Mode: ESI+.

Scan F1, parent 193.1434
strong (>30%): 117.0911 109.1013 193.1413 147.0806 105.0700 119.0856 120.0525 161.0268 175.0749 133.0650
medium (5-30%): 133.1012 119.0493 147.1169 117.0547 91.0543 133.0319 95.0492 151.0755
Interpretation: Main product ions: 117.0911 C6H13O2+, 109.1013 C8H13+. Ion C9H21O4+, likely [M+H]+ of C9H20O4; structure open. RT 216 s.

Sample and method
Source given for the study: environmental samples
MS platform: Q Exactive
Study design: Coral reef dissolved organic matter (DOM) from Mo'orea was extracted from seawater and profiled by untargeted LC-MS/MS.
Material: seawater DOM (PPL extract)
Setting: coral reef, Mo'orea
Method: Q Exactive LC-MS/MS, PPL extract
Project: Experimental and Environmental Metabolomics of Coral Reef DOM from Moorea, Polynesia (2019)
